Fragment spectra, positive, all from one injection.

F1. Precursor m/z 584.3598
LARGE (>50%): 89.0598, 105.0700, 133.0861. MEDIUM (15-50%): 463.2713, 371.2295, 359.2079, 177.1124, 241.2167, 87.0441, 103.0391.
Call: Candidate ion formulas, none certain: C34H50NO7+ 0.82. Under C34H50NO7+: fragment formulas: 359.2079 C18H31O7+, 241.2167 C15H29O2+, 105.0700 C8H9+, 103.0391 C4H7O3+, 87.0441 C4H7O2+. The spectrum may be mixed. It comes off at 2.1 min. Energy setting: 35.

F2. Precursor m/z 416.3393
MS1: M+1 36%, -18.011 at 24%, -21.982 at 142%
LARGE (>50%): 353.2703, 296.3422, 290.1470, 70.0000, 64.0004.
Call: Best ion formula, uncertain: C23H46NO5+. This scan alone may not settle the call. It comes off at 2.2 min. Energy setting: 35.

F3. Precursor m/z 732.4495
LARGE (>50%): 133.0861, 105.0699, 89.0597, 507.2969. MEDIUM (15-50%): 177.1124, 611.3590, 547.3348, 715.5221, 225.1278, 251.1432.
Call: Small ions: 133.0861 C6H13O3+, 105.0699 C8H9+, 89.0597 C4H9O2+. Possible markers: 133.0861 (polyethylene glycol unit), 89.0597 (polyethylene glycol unit). The spectrum may be mixed. It comes off at 2.2 min. Energy setting: 35.

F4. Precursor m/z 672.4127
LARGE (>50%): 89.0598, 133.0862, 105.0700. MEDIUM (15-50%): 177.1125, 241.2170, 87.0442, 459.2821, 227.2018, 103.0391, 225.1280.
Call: Candidate ion formulas, none certain: C38H58NO9+ 0.56. Under C38H58NO9+: fragment formulas: 241.2170 C15H29O2+, 225.1280 C16H17O+, 105.0700 C8H9+, 103.0391 C4H7O3+, 87.0442 C4H7O2+. The spectrum may be mixed. It comes off at 2.1 min. Energy setting: 35.

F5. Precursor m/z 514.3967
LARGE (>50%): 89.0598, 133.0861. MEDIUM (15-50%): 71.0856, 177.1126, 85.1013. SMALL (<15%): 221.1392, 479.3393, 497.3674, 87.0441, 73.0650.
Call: Tentatively CCCCCCCCCOCCOCCOCCOCCOCCOCCOCCOCCO (C25H52O9, [M+NH4]+). Likely class: Organooxygen compounds. This scan alone may not settle the call. The spectrum may be mixed. It comes off at 2.1 min. Energy setting: 35.
Peaks:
  m/z 497.3674 C25H53O9+ (NH3 lost)
  m/z 221.1392 C10H21O5+
  m/z 177.1126 C8H17O4+
  m/z 133.0861 C6H13O3+
  m/z 89.0598 C4H9O2+
  m/z 87.0441 C4H7O2+
  m/z 85.1013 C6H13+
  m/z 73.0650 C4H9O+
  m/z 71.0856 C5H11+
Chance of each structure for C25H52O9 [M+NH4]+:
  CCCCCCCCCOCCOCCOCCOCCOCCOCCOCCOCCO 0.58
  none of these 0.42

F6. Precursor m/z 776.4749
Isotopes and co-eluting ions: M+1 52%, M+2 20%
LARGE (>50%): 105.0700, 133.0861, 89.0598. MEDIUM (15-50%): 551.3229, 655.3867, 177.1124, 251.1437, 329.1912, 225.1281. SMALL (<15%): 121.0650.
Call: Small ions: 133.0861 C6H13O3+, 121.0650 C8H9O+, 105.0700 C8H9+, 89.0598 C4H9O2+. Possible markers: 133.0861 (polyethylene glycol unit), 89.0598 (polyethylene glycol unit). It comes off at 2.2 min. Energy setting: 35.

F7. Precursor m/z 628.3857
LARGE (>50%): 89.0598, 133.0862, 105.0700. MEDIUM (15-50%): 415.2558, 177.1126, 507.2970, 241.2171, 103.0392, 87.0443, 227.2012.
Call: Best ion formula, uncertain: C36H54NO8+. The spectrum may be mixed. It comes off at 2.1 min. Energy setting: 35.
Peaks:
  m/z 507.2970 C28H43O8+
  m/z 415.2558 C21H37NO7+•
  m/z 241.2171 C15H29O2+
  m/z 227.2012 C14H27O2+
  m/z 105.0700 C8H9+
  m/z 103.0392 C4H7O3+
  m/z 87.0443 C4H7O2+

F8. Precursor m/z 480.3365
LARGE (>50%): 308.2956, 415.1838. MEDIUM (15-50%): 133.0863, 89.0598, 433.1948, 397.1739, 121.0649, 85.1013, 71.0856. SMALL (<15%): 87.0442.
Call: Small ions: 133.0863 C6H13O3+, 121.0649 C8H9O+, 89.0598 C4H9O2+, 87.0442 C4H7O2+, 85.1013 C6H13+, 71.0856 C5H11+. Possible markers: 133.0863 (polyethylene glycol unit), 89.0598 (polyethylene glycol unit). The spectrum may be mixed. It comes off at 2.1 min. Energy setting: 35.

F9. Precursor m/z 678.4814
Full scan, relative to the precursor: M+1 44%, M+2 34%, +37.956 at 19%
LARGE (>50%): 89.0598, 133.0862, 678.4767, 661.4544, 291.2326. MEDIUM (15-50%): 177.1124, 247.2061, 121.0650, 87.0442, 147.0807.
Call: Tentatively CCCCCCCCCc1ccc(OCCOCCOCCOCCOCCOCCOCCOCCOCCOCCO)cc1 or a related isomer (C35H64O11, [M+NH4]+). It comes off at 2.1 min. Energy setting: 35.
Peaks:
  m/z 678.4767 C35H68NO11+ precursor
  m/z 661.4544 C35H65O11+ (NH3 lost)
  m/z 291.2326 C19H31O2+
  m/z 247.2061 C17H27O+
  m/z 177.1124 C8H17O4+
  m/z 147.0807 C10H11O+
  m/z 133.0862 C6H13O3+
  m/z 121.0650 C8H9O+
  m/z 89.0598 C4H9O2+
  m/z 87.0442 C4H7O2+
Chance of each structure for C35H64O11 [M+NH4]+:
  CCCCCCCCCc1ccc(OCCOCCOCCOCCOCCOCCOCCOCCOCCOCCO)cc1 0.18
  CCCCCCC(C)(C)c1ccc(OCCOCCOCCOCCOCCOCCOCCOCCOCCOCCO)cc1 0.14
  CC(C)CC(C)CC(C)c1ccc(OCCOCCOCCOCCOCCOCCOCCOCCOCCOCCO)cc1 0.06
  none of these 0.62

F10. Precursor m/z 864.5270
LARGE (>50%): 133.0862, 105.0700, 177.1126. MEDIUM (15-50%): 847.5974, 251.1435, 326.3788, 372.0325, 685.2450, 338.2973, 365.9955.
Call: Small ions: 133.0862 C6H13O3+, 105.0700 C8H9+. Possible markers: 133.0862 (polyethylene glycol unit). The spectrum may be mixed. It comes off at 2.2 min. Energy setting: 35.

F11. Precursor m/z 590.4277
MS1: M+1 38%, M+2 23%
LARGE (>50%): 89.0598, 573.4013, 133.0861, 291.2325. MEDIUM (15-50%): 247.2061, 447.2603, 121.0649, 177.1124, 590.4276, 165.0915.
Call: Tentatively CCCCCCCCCc1ccc(OCCOCCOCCOCCOCCOCCOCCOCCO)cc1 or a related isomer (C31H56O9, [M+NH4]+). Likely class: Phenol ethers. It comes off at 2.3 min. Energy setting: 35.
Peaks:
  m/z 590.4276 C31H60NO9+ precursor
  m/z 573.4013 C31H57O9+ (NH3 lost)
  m/z 447.2603 C22H39O9+
  m/z 291.2325 C19H31O2+
  m/z 247.2061 C17H27O+
  m/z 165.0915 C10H13O2+
  m/z 121.0649 C8H9O+
Chance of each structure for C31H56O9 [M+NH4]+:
  CCCCCCCCCc1ccc(OCCOCCOCCOCCOCCOCCOCCOCCO)cc1 0.42
  CCCCCCC(C)(C)c1ccc(OCCOCCOCCOCCOCCOCCOCCOCCO)cc1 0.07
  CCC(C)CCC(CC)c1ccc(OCCOCCOCCOCCOCCOCCOCCOCCO)cc1 0.03
  none of these 0.48

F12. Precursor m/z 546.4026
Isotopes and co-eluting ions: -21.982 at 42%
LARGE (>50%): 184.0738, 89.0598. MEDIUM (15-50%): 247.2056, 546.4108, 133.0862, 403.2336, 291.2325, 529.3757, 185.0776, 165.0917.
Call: Mass differences fit NH3 to 529.3757. Small ions: 165.0917 C10H13O2+, 133.0862 C6H13O3+, 89.0598 C4H9O2+. Possible markers: 133.0862 (polyethylene glycol unit), 89.0598 (polyethylene glycol unit). It comes off at 2.2 min. Energy setting: 35.

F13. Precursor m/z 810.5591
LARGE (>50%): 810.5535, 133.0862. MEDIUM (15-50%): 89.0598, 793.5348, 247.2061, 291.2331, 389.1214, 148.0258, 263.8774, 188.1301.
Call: Ion C41H80NO14+, likely [M+NH4]+ of C41H76O14; structure open. It comes off at 2.2 min. Energy setting: 35.
Peaks:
  m/z 810.5535 C41H80NO14+ precursor
  m/z 793.5348 C41H77O14+ (NH3 lost)
  m/z 291.2331 C19H31O2+
  m/z 247.2061 C17H27O+
  m/z 133.0862 C6H13O3+
  m/z 89.0598 C4H9O2+
Chance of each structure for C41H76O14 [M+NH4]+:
  CCCCCCCCCc1ccc(OCCOCCOCCOCCOCCOCCOCCOCCOCCOCCOCCOCCOCCO)cc1 0.48
  none of these 0.52

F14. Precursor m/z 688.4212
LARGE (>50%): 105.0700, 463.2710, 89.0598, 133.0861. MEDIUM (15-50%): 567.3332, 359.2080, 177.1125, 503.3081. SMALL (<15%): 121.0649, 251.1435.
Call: Candidate ion formulas, none certain: C35H63NO10P+ 0.19. Small ions: 133.0861 C6H13O3+, 121.0649 C8H9O+, 105.0700 C8H9+, 89.0598 C4H9O2+. Possible markers: 133.0861 (polyethylene glycol unit), 89.0598 (polyethylene glycol unit). The spectrum may be mixed. It comes off at 2.2 min. Energy setting: 35.

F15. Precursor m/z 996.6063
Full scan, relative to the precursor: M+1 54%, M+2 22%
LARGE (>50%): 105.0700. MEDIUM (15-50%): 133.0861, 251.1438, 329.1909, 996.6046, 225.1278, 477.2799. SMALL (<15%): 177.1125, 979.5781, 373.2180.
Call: Mass differences fit NH3 to 979.5781. Small ions: 133.0861 C6H13O3+, 105.0700 C8H9+. Possible markers: 133.0861 (polyethylene glycol unit). It comes off at 2.1 min. Energy setting: 35.

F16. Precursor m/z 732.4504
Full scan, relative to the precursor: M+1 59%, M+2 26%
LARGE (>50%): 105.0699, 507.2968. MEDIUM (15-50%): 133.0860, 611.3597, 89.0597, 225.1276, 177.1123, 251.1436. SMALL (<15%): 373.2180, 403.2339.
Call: Small ions: 133.0860 C6H13O3+, 105.0699 C8H9+, 89.0597 C4H9O2+. Possible markers: 133.0860 (polyethylene glycol unit), 89.0597 (polyethylene glycol unit). It comes off at 2.1 min. Energy setting: 35.

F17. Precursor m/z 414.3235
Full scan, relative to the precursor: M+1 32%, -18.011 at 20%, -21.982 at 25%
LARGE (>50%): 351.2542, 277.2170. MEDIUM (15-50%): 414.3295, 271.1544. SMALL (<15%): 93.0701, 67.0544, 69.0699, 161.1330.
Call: Best ion formula, uncertain: C23H44NO5+. This scan alone may not settle the call. It comes off at 2.1 min. Energy setting: 35.
Peaks:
  m/z 351.2542 C21H35O4+ (C2H9NO lost)
  m/z 271.1544 C14H23O5+
  m/z 161.1330 C12H17+
  m/z 93.0701 C7H9+
  m/z 69.0699 C5H9+
  m/z 67.0544 C5H7+

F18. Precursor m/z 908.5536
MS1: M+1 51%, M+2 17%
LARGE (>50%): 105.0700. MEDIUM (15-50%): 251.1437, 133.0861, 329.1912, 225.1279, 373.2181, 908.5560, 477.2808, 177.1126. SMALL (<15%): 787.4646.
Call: Small ions: 133.0861 C6H13O3+, 105.0700 C8H9+. Possible markers: 133.0861 (polyethylene glycol unit). It comes off at 2.1 min. Energy setting: 35.

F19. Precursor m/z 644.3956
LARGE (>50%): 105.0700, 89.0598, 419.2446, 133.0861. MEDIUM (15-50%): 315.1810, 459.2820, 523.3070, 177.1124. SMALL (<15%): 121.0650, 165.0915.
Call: Small ions: 165.0915 C10H13O2+, 133.0861 C6H13O3+, 121.0650 C8H9O+, 105.0700 C8H9+, 89.0598 C4H9O2+. Possible markers: 133.0861 (polyethylene glycol unit), 89.0598 (polyethylene glycol unit). The spectrum may be mixed. It comes off at 2.2 min. Energy setting: 35.

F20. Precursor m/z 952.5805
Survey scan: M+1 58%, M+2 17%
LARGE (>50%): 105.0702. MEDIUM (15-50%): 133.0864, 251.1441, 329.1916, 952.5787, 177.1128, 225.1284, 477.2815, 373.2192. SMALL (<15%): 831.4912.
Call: Small ions: 133.0864 C6H13O3+, 105.0702 C8H9+. Possible markers: 133.0864 (polyethylene glycol unit). It comes off at 2.1 min. Energy setting: 35.

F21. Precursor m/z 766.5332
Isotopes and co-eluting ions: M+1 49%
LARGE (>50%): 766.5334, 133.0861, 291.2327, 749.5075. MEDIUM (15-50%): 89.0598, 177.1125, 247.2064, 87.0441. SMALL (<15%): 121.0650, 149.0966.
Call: Best ion formula, uncertain: C39H76NO13+. It comes off at 2.2 min. Energy setting: 35.
Peaks:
  m/z 766.5334 C39H76NO13+ precursor
  m/z 749.5075 C39H73O13+ (NH3 lost)
  m/z 291.2327 C19H31O2+
  m/z 247.2064 C17H27O+
  m/z 177.1125 C8H17O4+
  m/z 149.0966 C10H13O+
  m/z 133.0861 C6H13O3+
  m/z 121.0650 C8H9O+
  m/z 89.0598 C4H9O2+
  m/z 87.0441 C4H7O2+
Chance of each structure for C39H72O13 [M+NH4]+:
  CCCCCCCCCc1ccc(OCCOCCOCCOCCOCCOCCOCCOCCOCCOCCOCCOCCO)cc1 0.48
  none of these 0.52

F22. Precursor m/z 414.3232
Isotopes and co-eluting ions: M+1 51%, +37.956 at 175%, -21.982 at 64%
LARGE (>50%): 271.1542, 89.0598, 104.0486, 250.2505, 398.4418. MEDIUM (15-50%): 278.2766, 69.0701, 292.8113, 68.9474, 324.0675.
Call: Best ion formula, uncertain: C23H44NO5+. This scan alone may not settle the call. It comes off at 2.2 min. Energy setting: 35.
Peaks:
  m/z 271.1542 C14H23O5+
  m/z 104.0486 C7H6N+
  m/z 69.0701 C5H9+

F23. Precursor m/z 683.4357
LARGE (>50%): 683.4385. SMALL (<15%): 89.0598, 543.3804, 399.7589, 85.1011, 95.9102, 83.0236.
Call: Composition C35H64NaO11+; not identified further. This ion alone may not settle the call. It comes off at 2.2 min. Energy setting: 35.

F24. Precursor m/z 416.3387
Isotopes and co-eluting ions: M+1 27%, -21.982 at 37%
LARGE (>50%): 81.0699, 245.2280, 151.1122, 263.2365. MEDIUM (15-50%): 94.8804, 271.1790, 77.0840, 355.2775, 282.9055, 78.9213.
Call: Best ion formula, uncertain: C23H46NO5+. This scan alone may not settle the call. Much of the strong signal is not assigned to this ion. It comes off at 2.1 min. Energy setting: 35.

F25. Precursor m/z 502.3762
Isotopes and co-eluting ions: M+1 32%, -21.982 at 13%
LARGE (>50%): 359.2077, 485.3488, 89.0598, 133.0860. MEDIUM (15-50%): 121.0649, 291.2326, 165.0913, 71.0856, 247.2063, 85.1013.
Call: Tentatively CCCCCCCCCc1ccc(OCCOCCOCCOCCOCCOCCO)cc1 or a related isomer (C27H48O7, [M+NH4]+). Likely class: Benzene and substituted derivatives. It comes off at 2.3 min. Energy setting: 35.
Peaks:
  m/z 485.3488 C27H49O7+ (NH3 lost)
  m/z 359.2077 C18H31O7+
  m/z 247.2063 C17H27O+
  m/z 165.0913 C10H13O2+
  m/z 121.0649 C8H9O+
  m/z 85.1013 C6H13+
  m/z 71.0856 C5H11+
Chance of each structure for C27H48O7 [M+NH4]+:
  CCCCCCC(C)(C)c1ccc(OCCOCCOCCOCCOCCOCCO)cc1 0.21
  CCCCCCCCCc1ccc(OCCOCCOCCOCCOCCOCCO)cc1 0.14
  none of these 0.65

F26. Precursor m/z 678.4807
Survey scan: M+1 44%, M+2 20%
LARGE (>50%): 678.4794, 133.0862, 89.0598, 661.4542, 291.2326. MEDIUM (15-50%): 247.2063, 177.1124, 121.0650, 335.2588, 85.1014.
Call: Tentatively CCCCCCCCCc1ccc(OCCOCCOCCOCCOCCOCCOCCOCCOCCOCCO)cc1 or a related isomer (C35H64O11, [M+NH4]+). It comes off at 2.2 min. Energy setting: 35.
Peaks:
  m/z 678.4794 C35H68NO11+ precursor
  m/z 661.4542 C35H65O11+ (NH3 lost)
  m/z 335.2588 C21H35O3+
  m/z 291.2326 C19H31O2+
  m/z 247.2063 C17H27O+
  m/z 177.1124 C8H17O4+
  m/z 133.0862 C6H13O3+
  m/z 121.0650 C8H9O+
  m/z 89.0598 C4H9O2+
  m/z 85.1014 C6H13+
Chance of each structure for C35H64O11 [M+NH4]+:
  CCCCCCCCCc1ccc(OCCOCCOCCOCCOCCOCCOCCOCCOCCOCCO)cc1 0.17
  CCCCCCC(C)(C)c1ccc(OCCOCCOCCOCCOCCOCCOCCOCCOCCOCCO)cc1 0.14
  CC(C)CC(C)CC(C)c1ccc(OCCOCCOCCOCCOCCOCCOCCOCCOCCOCCO)cc1 0.06
  none of these 0.63

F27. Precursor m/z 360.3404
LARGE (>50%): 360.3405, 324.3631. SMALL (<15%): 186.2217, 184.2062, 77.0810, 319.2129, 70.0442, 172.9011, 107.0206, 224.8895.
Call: Candidate ion formulas, none certain: C22H47ClN+ 0.10. Mass differences fit HCl to 324.3631. It comes off at 2.2 min. Energy setting: 35.

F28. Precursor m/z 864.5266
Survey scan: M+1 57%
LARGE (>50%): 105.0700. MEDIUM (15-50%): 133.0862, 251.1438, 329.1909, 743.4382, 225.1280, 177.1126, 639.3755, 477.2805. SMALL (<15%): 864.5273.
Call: Small ions: 133.0862 C6H13O3+, 105.0700 C8H9+. Possible markers: 133.0862 (polyethylene glycol unit). It comes off at 2.2 min. Energy setting: 35.

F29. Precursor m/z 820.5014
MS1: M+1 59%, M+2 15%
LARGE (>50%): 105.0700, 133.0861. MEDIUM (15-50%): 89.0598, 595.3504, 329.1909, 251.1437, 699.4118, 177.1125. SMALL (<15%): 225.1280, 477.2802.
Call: Small ions: 133.0861 C6H13O3+, 105.0700 C8H9+, 89.0598 C4H9O2+. Possible markers: 133.0861 (polyethylene glycol unit), 89.0598 (polyethylene glycol unit). It comes off at 2.2 min. Energy setting: 35.

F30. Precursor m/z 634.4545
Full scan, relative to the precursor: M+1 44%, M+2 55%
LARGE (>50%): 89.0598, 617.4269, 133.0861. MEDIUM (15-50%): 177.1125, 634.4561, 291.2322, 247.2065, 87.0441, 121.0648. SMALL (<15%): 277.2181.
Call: Tentatively Nonoxynol-9, CCCCCCCCCc1ccc(OCCOCCOCCOCCOCCOCCOCCOCCOCCO)cc1 (C33H60O10, [M+NH4]+). Likely class: Phenol ethers. It comes off at 2.3 min. Energy setting: 35.
Peaks:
  m/z 634.4561 C33H64NO10+ precursor
  m/z 617.4269 C33H61O10+ (NH3 lost)
  m/z 291.2322 C19H31O2+
  m/z 247.2065 C17H27O+
  m/z 177.1125 C8H17O4+
  m/z 133.0861 C6H13O3+
  m/z 121.0648 C8H9O+
  m/z 89.0598 C4H9O2+
  m/z 87.0441 C4H7O2+
Chance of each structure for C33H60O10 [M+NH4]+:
  Nonoxynol-9, CCCCCCCCCc1ccc(OCCOCCOCCOCCOCCOCCOCCOCCOCCO)cc1 0.59
  CCC(C)CCC(CC)c1ccc(OCCOCCOCCOCCOCCOCCOCCOCCOCCO)cc1 0.07
  CCC(C)CC(C)(CC)c1ccc(OCCOCCOCCOCCOCCOCCOCCOCCOCCO)cc1 0.06
  CCCCCCC(C)(C)c1ccc(OCCOCCOCCOCCOCCOCCOCCOCCOCCO)cc1 0.04
  none of these 0.24

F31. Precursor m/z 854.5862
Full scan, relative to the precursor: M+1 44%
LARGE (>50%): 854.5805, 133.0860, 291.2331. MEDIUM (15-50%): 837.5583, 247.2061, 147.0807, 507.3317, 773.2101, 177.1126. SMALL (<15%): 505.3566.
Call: Best ion formula, uncertain: C43H84NO15+. It comes off at 2.1 min. Energy setting: 35.
Peaks:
  m/z 854.5805 C43H84NO15+ precursor
  m/z 837.5583 C43H81O15+ (NH3 lost)
  m/z 291.2331 C19H31O2+
  m/z 247.2061 C17H27O+
  m/z 177.1126 C8H17O4+
  m/z 147.0807 C10H11O+
  m/z 133.0860 C6H13O3+

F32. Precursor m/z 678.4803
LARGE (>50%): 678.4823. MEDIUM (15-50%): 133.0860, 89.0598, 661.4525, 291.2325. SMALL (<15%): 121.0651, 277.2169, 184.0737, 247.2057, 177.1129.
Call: Mass differences fit NH3 to 661.4525. Small ions: 133.0860 C6H13O3+, 121.0651 C8H9O+, 89.0598 C4H9O2+. Possible markers: 133.0860 (polyethylene glycol unit), 89.0598 (polyethylene glycol unit). It comes off at 2.3 min. Energy setting: 35.

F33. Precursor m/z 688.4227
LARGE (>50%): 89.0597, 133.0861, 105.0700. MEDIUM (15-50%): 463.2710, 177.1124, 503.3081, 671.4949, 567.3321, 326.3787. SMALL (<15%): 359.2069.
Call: Small ions: 133.0861 C6H13O3+, 105.0700 C8H9+, 89.0597 C4H9O2+. Possible markers: 133.0861 (polyethylene glycol unit), 89.0597 (polyethylene glycol unit). The spectrum may be mixed. It comes off at 2.3 min. Energy setting: 35.

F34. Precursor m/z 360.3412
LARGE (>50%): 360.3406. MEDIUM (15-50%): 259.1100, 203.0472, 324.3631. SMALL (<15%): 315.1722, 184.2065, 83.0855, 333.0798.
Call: Mass differences fit HCl to 324.3631. Small ions: 83.0855 C6H11+. It comes off at 2.2 min. Energy setting: 35.

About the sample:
Sample origin: Homo sapiens
MS platform: Obitrap ID-X Tribrid
Clinical group: deceased body donor
Material: tibial bone
Time: 2-10 days (fresh, pre-placement)
Decomposition stage: Fresh
Method: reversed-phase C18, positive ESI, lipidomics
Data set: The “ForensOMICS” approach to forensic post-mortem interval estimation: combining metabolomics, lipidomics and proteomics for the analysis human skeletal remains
